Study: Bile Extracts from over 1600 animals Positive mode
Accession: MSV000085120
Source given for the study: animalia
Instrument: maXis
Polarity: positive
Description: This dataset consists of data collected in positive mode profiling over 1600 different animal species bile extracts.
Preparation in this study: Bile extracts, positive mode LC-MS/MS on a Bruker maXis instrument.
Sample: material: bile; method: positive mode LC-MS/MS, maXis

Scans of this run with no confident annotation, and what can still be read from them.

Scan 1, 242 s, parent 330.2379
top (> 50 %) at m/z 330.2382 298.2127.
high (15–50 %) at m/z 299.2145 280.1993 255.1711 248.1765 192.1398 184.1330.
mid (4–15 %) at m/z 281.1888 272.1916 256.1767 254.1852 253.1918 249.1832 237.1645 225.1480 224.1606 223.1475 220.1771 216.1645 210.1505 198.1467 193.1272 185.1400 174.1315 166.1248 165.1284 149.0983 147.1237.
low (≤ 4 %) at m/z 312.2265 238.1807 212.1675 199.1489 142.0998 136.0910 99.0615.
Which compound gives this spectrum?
Losses from the precursor: CH4O to 298.2127. Ranked ion formulas (unconfirmed): C16H32N3O4+ 0.43.

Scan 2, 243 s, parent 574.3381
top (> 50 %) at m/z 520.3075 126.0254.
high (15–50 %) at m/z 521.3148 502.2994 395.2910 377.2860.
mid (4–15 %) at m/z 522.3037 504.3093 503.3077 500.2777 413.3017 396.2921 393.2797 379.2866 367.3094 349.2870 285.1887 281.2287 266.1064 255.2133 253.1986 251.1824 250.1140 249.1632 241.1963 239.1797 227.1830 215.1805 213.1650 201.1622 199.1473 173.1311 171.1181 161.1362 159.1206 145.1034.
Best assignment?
Likely formula C29H51NO8S ([M+H]+, ion C29H52NO8S+). Class: Steroids and steroid derivatives. Confidence 0.78.
Peaks: 522.3037: C25H48NO8S+ | 521.3148: C26H49O8S+ | 520.3075: C29H46NO5S+ | 502.2994: C29H44NO4S+ | 413.3017: C27H41O3+ | 395.2910: C27H39O2+ | 349.2870: C26H37+ | 285.1887: C16H29O2S+ | 266.1064: C10H20NO5S+ | 255.2133: C16H31S+ | 253.1986: C16H29S+ | 249.1632: C19H21+ | 239.1797: C18H23+ | 227.1830: C14H27S+ | 201.1622: C15H21+ | 199.1473: C15H19+ | 173.1311: C13H17+ | 171.1181: C13H15+ | 161.1362: C9H21S+ | 159.1206: C9H19S+ | 145.1034: C8H17S+

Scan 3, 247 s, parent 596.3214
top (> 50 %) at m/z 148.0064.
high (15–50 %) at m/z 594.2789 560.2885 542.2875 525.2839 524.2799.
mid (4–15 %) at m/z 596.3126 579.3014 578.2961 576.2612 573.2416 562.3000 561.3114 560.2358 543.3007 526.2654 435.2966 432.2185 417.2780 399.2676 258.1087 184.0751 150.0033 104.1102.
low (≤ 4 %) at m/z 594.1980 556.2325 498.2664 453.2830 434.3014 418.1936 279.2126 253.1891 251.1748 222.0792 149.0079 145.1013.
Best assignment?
Likely formula C29H51NO8S ([M+Na]+, ion C29H51NNaO8S+). Confidence 0.75.
Peaks: 435.2966: C22H43O8+ | 432.2185: C22H35NNaO4S+ | 258.1087: C13H17NNaO3+ | 150.0033: C3H4NO6+ | 148.0064: C4H6NO3S+
Possible structures for C29H51NO8S [M+Na]+ (probability): CC(CCC(O)C(C)C(=O)NCCS(=O)(=O)O)C1CCC2C3C(O)CC4CC(O)CCC4(C)C3CC(O)C12C: 10% | not listed: 90%

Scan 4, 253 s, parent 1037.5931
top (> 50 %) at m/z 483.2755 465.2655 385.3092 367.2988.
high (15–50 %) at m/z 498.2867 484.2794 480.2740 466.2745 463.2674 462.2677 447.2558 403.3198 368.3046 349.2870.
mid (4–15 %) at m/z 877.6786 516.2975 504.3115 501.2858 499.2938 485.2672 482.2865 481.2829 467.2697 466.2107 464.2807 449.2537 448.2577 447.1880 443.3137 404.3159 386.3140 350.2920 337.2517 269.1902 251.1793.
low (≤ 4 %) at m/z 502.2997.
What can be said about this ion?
The ion is C52H93O16S2+. A better scan would help confirm this. Confidence 0.97.
Peaks: 443.3137: C28H43O4+ | 349.2870: C26H37+ | 337.2517: C24H33O+ | 269.1902: C19H25O+ | 251.1793: C19H23+
Possible structures for C26H46O8S [2M+H]+ (probability): CC(CCC(CCO)OS(=O)(=O)O)C1CCC2C3C(O)CC4CC(O)CCC4(C)C3CC(O)C12C: 30% | CC(CCC(O)CCOS(=O)(=O)O)C1CCC2C3C(O)CC4CC(O)CCC4(C)C3CC(O)C12C (in silico): 3% | not listed: 67%

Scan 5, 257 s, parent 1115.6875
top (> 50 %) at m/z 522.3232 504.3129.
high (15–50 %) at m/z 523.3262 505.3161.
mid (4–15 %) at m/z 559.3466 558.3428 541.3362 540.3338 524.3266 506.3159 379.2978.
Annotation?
The ion is C58H103N2O14S2+.

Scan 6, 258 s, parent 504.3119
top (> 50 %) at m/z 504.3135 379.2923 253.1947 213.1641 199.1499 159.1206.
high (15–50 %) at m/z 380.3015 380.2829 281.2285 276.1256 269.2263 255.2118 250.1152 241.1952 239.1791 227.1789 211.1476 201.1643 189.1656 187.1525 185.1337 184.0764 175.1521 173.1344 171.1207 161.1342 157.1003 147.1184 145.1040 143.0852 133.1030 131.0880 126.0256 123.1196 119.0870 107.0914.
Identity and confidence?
Tentative composition C29H46NO4S+. Confidence 0.69.
Peaks: 504.3135: precursor | 276.1256: C12H22NO4S+ | 269.2263: C20H29+ | 253.1947: C19H25+ | 241.1952: C18H25+ | 239.1791: C18H23+ | 227.1789: C17H23+ | 213.1641: C16H21+ | 211.1476: C16H19+ | 201.1643: C15H21+ | 199.1499: C12H23S+ | 189.1656: C11H25S+ | 187.1525: C11H23S+ | 185.1337: C14H17+ | 184.0764: C12H10NO+ | 175.1521: C10H23S+ | 173.1344: C10H21S+ | 171.1207: C10H19S+ | 161.1342: C9H21S+ | 159.1206: C9H19S+ | 157.1003: C12H13+ | 147.1184: C8H19S+ | 145.1040: C8H17S+ | 143.0852: C11H11+ | 133.1030: C7H17S+ | 131.0880: C7H15S+

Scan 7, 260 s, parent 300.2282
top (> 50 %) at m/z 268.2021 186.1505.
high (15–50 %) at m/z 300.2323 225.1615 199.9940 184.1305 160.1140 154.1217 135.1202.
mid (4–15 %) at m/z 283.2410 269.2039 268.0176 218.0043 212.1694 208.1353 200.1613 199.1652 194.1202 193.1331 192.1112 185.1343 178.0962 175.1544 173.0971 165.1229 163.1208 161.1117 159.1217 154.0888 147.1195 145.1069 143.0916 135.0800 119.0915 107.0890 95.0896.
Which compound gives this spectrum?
Tentative composition C18H31NNaO+. Another ion of the same compound would help confirm this. Some main peaks are unassigned, so the spectrum may be mixed.

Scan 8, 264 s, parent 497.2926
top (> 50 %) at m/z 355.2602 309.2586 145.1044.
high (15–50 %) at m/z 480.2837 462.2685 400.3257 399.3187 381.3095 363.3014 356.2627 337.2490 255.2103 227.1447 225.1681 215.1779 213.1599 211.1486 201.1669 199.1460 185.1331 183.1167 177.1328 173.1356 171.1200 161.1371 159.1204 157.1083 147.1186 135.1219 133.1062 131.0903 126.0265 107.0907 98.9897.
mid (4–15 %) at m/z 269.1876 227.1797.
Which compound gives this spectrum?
Tentative composition C27H45O6S+. Confidence 0.82.
Peaks: 355.2602: C24H35O2+ | 337.2490: C24H33O+ | 269.1876: C19H25O+ | 255.2103: C19H27+ | 227.1797: C17H23+ | 225.1681: C14H25S+ | 215.1779: C16H23+ | 211.1486: C16H19+ | 201.1669: C12H25S+ | 199.1460: C15H19+ | 185.1331: C14H17+ | 183.1167: C14H15+ | 173.1356: C10H21S+ | 171.1200: C10H19S+ | 161.1371: C9H21S+ | 159.1204: C9H19S+ | 147.1186: C8H19S+ | 145.1044: C8H17S+ | 98.9897: C4H3OS+

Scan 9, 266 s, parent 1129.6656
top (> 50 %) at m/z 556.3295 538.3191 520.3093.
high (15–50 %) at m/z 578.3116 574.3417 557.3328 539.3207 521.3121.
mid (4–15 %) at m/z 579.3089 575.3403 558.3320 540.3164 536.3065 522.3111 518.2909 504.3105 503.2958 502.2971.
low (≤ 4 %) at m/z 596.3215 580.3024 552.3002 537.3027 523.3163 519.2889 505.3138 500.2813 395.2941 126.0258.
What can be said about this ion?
Tentative composition C58H101N2O15S2+. Another ion of the same compound would help confirm this. Some main peaks are unassigned, so the spectrum may be mixed.

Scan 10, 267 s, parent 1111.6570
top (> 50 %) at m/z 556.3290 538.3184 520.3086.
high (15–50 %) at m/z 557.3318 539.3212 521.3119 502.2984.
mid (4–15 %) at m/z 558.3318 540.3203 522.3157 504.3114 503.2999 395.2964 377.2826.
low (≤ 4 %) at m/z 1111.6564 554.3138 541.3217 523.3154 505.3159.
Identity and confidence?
Tentative composition C58H99N2O14S2+. Some main peaks are unassigned, so the spectrum may be mixed.

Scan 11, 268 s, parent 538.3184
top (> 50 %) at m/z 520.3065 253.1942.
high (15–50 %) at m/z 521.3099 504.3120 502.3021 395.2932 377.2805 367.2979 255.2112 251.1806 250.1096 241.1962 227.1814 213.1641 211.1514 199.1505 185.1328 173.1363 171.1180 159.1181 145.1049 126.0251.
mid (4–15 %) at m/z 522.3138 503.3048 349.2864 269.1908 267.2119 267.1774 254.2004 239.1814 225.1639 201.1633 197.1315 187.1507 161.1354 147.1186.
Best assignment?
[M+H-2H2O]+ of C29H51NO8S; probably CC(CCC(O)C(C)C(=O)NCCS(=O)(=O)O)C1CCC2C3C(O)CC4CC(O)CCC4(C)C3CC(O)C12C or a near isomer. Confidence 0.70.
Peaks: 520.3065: C29H46NO5S+ | 502.3021: C29H44NO4S+ | 395.2932: C27H39O2+ | 377.2805: C27H37O+ | 367.2979: C26H39O+ | 349.2864: C26H37+ | 253.1942: C19H25+ | 250.1096: C10H20NO4S+ | 239.1814: C15H27S+ | 227.1814: C14H27S+ | 225.1639: C17H21+ | 213.1641: C16H21+ | 211.1514: C13H23S+ | 201.1633: C15H21+ | 199.1505: C12H23S+ | 197.1315: C15H17+ | 187.1507: C11H23S+ | 185.1328: C14H17+ | 173.1363: C10H21S+ | 171.1180: C13H15+ | 161.1354: C9H21S+ | 159.1181: C12H15+ | 147.1186: C8H19S+ | 145.1049: C8H17S+

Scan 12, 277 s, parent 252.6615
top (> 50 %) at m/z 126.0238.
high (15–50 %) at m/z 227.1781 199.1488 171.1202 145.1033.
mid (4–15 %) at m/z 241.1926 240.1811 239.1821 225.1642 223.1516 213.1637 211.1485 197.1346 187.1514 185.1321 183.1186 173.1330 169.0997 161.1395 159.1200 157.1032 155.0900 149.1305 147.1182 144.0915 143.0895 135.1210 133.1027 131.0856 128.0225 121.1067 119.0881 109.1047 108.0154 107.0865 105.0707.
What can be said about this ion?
Not annotated.

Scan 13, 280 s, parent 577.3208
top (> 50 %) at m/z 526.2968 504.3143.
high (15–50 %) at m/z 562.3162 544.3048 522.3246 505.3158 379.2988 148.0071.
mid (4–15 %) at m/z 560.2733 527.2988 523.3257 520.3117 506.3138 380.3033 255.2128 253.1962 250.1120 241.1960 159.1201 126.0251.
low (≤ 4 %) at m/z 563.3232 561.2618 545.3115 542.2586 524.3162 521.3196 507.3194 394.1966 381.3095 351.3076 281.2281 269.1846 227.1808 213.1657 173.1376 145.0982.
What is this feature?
Tentative composition C30H50NaO7S+. Another ion of the same compound would help confirm this. Confidence 0.56.
Peaks: 159.1201: C9H19S+

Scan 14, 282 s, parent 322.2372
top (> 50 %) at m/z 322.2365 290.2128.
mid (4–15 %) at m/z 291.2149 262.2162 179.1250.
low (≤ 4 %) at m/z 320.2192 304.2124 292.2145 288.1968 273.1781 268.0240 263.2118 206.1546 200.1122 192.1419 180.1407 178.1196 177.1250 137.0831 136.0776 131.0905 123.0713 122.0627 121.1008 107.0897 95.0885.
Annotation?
Likely formula C19H31NO3 ([M+H]+, ion C19H32NO3+). A better scan would help confirm this. Confidence 0.92.
Peaks: 322.2365: precursor | 290.2128: C18H28NO2+ | 262.2162: C17H28NO+ | 121.1008: C9H13+
Possible structures for C19H31NO3 [M+H]+ (probability): methyl 12-(5-hydroxy-6-methyl-2-pyridinyl)dodecanoate, COC(=O)CCCCCCCCCCCc1ccc(O)c(C)n1: 24% | not listed: 76%

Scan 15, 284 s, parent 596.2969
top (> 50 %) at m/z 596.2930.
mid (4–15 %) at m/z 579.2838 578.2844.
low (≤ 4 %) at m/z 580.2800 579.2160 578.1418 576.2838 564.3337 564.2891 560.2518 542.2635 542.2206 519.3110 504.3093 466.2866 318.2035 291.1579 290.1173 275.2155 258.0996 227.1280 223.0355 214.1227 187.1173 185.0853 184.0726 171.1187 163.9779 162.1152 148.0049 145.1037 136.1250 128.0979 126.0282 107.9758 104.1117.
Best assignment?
Losses from the precursor: H2O to 578.2844, 3 H2O to 542.2635.

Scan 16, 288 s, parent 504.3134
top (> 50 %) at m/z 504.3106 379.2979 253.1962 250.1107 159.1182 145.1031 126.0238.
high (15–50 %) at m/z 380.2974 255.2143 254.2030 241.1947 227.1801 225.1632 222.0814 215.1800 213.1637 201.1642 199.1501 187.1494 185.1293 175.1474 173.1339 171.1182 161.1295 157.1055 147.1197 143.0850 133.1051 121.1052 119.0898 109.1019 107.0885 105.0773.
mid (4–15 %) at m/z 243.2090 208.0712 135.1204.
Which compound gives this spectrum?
Low-mass fragments fit 109.1019 C8H13+.
